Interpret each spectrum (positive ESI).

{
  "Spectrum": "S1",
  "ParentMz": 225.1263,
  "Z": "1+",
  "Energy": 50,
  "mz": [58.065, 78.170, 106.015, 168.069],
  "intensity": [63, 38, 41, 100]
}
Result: Ion C8H21N2O3S+, likely [M+H]+ of C8H20N2O3S; structure open. Elutes at 639 s.
Annotated peaks: m/z 58.065 C3H8N+ | m/z 168.069 C5H14NO3S+ loss of C3H7N

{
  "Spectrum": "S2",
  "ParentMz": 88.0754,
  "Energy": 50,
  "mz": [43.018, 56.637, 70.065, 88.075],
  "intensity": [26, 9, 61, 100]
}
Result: Ion C4H10NO+, likely [M+H]+ of C4H9NO; structure open. Elutes at 639 s.
Annotated peaks: m/z 43.018 C2H3O+ loss of C2H7N | m/z 70.065 C4H8N+ loss of H2O | m/z 88.075 precursor
Chance of each structure for C4H9NO [M+H]+: Dimethylacetamide, CC(=O)N(C)C, p=0.24 | 3-aminobutan-2-one, CC(=O)C(C)N, p=0.07 | pyrrolidin-3-ol, OC1CCNC1, p=0.04 | 2-(1-Aziridinyl)ethanol, OCCN1CC1, p=0.03 | not listed, p=0.62

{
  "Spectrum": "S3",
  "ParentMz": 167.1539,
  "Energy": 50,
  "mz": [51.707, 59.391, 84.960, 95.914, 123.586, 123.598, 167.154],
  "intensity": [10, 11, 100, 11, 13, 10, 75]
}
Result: Reads as inorganic or metal-containing ion. A better scan would help confirm this. The spectrum may be mixed. Elutes at 638 s.

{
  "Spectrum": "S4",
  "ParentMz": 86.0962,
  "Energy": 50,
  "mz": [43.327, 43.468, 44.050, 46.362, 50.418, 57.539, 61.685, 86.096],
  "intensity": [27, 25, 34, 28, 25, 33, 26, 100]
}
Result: The ion is C5H12N+. A better scan would help confirm this. Some main peaks are unassigned, so the spectrum may be mixed. Elutes at 642 s.

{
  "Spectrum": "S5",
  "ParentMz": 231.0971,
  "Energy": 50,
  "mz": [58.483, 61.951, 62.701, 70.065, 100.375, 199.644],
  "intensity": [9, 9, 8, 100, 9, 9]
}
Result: [M+H]+ of C9H14N2O5; a weak lead is H-Pro-Asp-OH, O=C(O)CC(NC(=O)C1CCCN1)C(=O)O or something close to it. A better scan would help confirm this. Elutes at 642 s.
Annotated peaks: m/z 70.065 C4H8N+
Chance of each structure for C9H14N2O5 [M+H]+: H-Pro-Asp-OH, O=C(O)CC(NC(=O)C1CCCN1)C(=O)O, p=0.61 | not listed, p=0.39

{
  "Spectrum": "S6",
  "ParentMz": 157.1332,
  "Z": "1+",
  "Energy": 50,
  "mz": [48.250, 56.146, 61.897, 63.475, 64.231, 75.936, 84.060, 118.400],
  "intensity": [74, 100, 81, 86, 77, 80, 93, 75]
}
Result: Tentative composition C8H17N2O+. A better scan would help confirm this. Some main peaks are unassigned, so the spectrum may be mixed. Elutes at 638 s.

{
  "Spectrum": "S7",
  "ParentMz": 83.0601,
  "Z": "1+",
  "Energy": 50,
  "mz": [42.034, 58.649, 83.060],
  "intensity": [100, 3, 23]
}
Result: The ion is C4H7N2+. A better scan would help confirm this. Elutes at 638 s.
Annotated peaks: m/z 42.034 C2H4N+ loss of C2H3N | m/z 83.060 precursor

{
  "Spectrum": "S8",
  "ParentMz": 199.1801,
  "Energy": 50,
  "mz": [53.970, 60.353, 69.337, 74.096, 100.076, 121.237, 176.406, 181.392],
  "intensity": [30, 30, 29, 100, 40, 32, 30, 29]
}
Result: Ion C11H23N2O+, likely [M+H]+ of C11H22N2O; structure open. Some main peaks are unassigned, so the spectrum may be mixed. Elutes at 638 s.

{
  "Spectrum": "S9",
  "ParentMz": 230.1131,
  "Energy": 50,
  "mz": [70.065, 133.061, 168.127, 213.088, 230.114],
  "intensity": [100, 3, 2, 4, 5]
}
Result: [M+H]+ of C9H15N3O4; a weak lead is prolylasparagine, NC(=O)CC(NC(=O)C1CCCN1)C(=O)O or something close to it. Likely class: Peptidomimetics. Elutes at 639 s.
Annotated peaks: m/z 70.065 C4H8N+ | m/z 230.114 precursor
Chance of each structure for C9H15N3O4 [M+H]+: prolylasparagine, NC(=O)CC(NC(=O)C1CCCN1)C(=O)O, p=0.69 | not listed, p=0.31

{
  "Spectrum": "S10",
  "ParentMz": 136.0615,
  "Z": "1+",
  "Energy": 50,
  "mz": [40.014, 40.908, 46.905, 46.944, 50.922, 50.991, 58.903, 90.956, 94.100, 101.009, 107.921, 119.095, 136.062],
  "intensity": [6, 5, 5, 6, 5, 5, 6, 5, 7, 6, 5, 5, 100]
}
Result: The ion is C5H6N5+. A better scan would help confirm this. Elutes at 637 s.

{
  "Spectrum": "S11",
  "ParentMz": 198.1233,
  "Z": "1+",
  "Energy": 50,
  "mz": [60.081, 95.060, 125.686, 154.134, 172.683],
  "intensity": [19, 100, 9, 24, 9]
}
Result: Likely Hercynine, C[N+](C)(C)C(Cc1cnc[nH]1)C(=O)[O-] (C9H15N3O2, [M+H]+). Elutes at 642 s.
Annotated peaks: m/z 60.081 C3H10N+ protonated trimethylamine | m/z 95.060 C5H7N2+ | m/z 154.134 C8H16N3+ loss of CO2
Chance of each structure for C9H15N3O2 [M+H]+: Hercynine, C[N+](C)(C)C(Cc1cnc[nH]1)C(=O)[O-], p=0.71 | not listed, p=0.29

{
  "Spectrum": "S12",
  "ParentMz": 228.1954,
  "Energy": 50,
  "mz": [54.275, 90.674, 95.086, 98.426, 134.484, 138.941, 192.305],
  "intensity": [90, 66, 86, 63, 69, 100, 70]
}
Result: The ion is C13H26NO2+. A better scan would help confirm this. Some main peaks are unassigned, so the spectrum may be mixed. The spectrum may be mixed. Elutes at 642 s.

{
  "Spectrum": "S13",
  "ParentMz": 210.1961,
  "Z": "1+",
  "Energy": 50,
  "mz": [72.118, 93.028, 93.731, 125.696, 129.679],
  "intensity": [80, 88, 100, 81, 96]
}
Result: Tentative composition C12H24N3+. A better scan would help confirm this. Some main peaks are unassigned, so the spectrum may be mixed. Elutes at 638 s.

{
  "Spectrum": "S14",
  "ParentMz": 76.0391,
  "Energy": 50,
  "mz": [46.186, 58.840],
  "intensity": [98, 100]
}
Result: Tentative composition C2H6NO2+. A better scan would help confirm this. Some main peaks are unassigned, so the spectrum may be mixed. Elutes at 637 s.

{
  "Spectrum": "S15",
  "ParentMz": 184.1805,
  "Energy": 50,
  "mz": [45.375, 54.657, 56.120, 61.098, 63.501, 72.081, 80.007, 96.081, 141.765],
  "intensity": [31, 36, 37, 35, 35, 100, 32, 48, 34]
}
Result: Ion C10H22N3+, likely [M+H]+ of C10H21N3; structure open. Some main peaks are unassigned, so the spectrum may be mixed. Elutes at 640 s.

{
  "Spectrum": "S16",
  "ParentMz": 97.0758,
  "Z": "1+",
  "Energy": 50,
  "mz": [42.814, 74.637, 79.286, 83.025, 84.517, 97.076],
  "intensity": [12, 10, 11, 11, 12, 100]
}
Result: The ion is C5H9N2+. A better scan would help confirm this. Elutes at 640 s.

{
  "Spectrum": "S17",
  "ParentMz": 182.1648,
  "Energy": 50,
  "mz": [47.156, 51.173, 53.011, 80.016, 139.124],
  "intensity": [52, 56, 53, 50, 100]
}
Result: The ion is C10H20N3+. A better scan would help confirm this. Some main peaks are unassigned, so the spectrum may be mixed. Elutes at 638 s.

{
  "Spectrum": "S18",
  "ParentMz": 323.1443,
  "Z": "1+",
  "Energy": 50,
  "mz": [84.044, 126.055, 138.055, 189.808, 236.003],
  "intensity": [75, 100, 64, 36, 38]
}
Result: Ion C12H23N2O8+, likely [M+H]+ of C12H22N2O8; structure open. Likely class: Organooxygen compounds. Elutes at 638 s.
Annotated peaks: m/z 84.044 C4H6NO+ | m/z 126.055 C6H8NO2+ | m/z 138.055 C7H8NO2+
Chance of each structure for C12H22N2O8 [M+H]+: 3-O-(N-acetyl-glucosaminyl)-threonine, CC(=O)NC1C(OC(C)C(N)C(=O)O)OC(CO)C(O)C1O, p=0.44 | CC(=O)NC1C(NC(C(=O)O)C(C)O)OC(CO)C(O)C1O, p=0.04 | not listed, p=0.52

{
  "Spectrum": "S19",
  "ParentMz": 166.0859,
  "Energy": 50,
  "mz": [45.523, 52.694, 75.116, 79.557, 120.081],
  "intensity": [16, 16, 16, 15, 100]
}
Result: Ion C9H12NO2+, likely [M+H]+ of C9H11NO2; structure open. A better scan would help confirm this. Elutes at 641 s.
Annotated peaks: m/z 120.081 C8H10N+ loss of CH2O2
Chance of each structure for C9H11NO2 [M+H]+: Phenylalanine, NC(Cc1ccccc1)C(=O)O, p=0.13 | not listed, p=0.87

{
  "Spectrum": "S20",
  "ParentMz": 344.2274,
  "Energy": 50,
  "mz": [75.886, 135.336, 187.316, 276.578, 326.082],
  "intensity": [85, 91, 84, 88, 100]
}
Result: Tentative composition C14H34NO8+. A better scan would help confirm this. Some main peaks are unassigned, so the spectrum may be mixed. The spectrum may be mixed. Elutes at 640 s.

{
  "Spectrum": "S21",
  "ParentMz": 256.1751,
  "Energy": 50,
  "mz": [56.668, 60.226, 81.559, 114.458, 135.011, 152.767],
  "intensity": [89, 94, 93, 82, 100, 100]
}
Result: The ion is C10H26NO6+. Another ion of the same compound would help confirm this. Some main peaks are unassigned, so the spectrum may be mixed. Elutes at 641 s.

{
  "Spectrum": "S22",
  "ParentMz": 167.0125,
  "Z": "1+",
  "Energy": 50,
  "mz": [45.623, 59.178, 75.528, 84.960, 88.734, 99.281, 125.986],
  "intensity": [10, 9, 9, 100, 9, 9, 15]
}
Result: Reads as inorganic or metal-containing ion. A better scan would help confirm this. Elutes at 640 s.

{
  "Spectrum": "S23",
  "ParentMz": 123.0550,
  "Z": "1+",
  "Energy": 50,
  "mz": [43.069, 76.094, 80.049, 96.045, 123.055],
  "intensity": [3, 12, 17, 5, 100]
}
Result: [M+H]+ of C6H6N2O; a weak lead is Isonicotinamide, NC(=O)c1ccncc1 or something close to it. Elutes at 641 s.
Annotated peaks: m/z 80.049 C5H6N+ loss of HNCO | m/z 96.045 C5H6NO+ loss of HCN | m/z 123.055 precursor
Chance of each structure for C6H6N2O [M+H]+: Nicotinamide, NC(=O)c1cccnc1, p=0.30 | Isonicotinamide, NC(=O)c1ccncc1, p=0.30 | 4H-pyrrolo[1,2-e][1,2,5]oxadiazine, C1=NOc2cccn2C1, p=0.04 | not listed, p=0.36

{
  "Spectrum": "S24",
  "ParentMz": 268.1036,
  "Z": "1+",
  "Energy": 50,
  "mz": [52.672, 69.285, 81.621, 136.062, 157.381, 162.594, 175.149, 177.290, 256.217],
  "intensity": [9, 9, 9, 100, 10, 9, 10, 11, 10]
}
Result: The ion is C10H14N5O4+. Elutes at 637 s.
Annotated peaks: m/z 136.062 C5H6N5+
Chance of each structure for C10H13N5O4 [M+H]+: 2-(hydroxymethyl)-5-(2-imino-1H-purin-9-yl)oxolane-3,4-diol, N=c1nc2c(c[nH]1)ncn2C1OC(CO)C(O)C1O, p=0.15 | 2-(6-aminopurin-9-yl)oxane-3,4,5-triol, Nc1ncnc2c1ncn2C1OCC(O)C(O)C1O, p=0.07 | Adenosine, Nc1ncnc2c1ncn2C1OC(CO)C(O)C1O, p=0.05 | not listed, p=0.73

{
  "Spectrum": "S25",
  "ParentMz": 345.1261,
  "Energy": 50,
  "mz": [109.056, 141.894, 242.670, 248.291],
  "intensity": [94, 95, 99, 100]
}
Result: The ion is C12H22N2NaO8+. Another ion of the same compound would help confirm this. Some main peaks are unassigned, so the spectrum may be mixed. Elutes at 639 s.

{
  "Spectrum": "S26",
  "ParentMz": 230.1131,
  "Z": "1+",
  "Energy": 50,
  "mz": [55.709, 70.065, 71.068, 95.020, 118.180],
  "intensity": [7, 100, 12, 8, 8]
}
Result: The ion is C9H16N3O4+. Likely class: Carboxylic acids and derivatives. Elutes at 641 s.
Annotated peaks: m/z 70.065 C4H8N+

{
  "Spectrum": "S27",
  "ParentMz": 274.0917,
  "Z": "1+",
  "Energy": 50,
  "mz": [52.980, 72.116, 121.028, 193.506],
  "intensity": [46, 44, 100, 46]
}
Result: The ion is C11H16NO7+. A better scan would help confirm this. Some main peaks are unassigned, so the spectrum may be mixed. Elutes at 640 s.

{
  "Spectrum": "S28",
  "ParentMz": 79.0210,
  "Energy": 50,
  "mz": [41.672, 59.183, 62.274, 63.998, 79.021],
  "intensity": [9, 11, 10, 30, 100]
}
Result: Likely Dimethyl sulfoxide, C[S+](C)[O-] (C2H6OS, [M+H]+). A better scan would help confirm this. Elutes at 642 s.
Chance of each structure for C2H6OS [M+H]+: Dimethyl sulfoxide, C[S+](C)[O-], p=0.84 | not listed, p=0.16

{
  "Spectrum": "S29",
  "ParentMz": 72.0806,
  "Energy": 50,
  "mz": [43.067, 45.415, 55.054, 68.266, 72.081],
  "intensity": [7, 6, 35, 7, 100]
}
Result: The ion is C4H10N+. A better scan would help confirm this. Elutes at 638 s.
Annotated peaks: m/z 55.054 C4H7+ loss of NH3 | m/z 72.081 precursor

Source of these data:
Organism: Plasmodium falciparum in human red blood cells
Acquired on: Thermo Orbitrap Exploris 240
Material: red blood cells
Health: infected
Strain: PfD7-GFP
Treatment: vehicle (DMSO)
Time: 12 h
This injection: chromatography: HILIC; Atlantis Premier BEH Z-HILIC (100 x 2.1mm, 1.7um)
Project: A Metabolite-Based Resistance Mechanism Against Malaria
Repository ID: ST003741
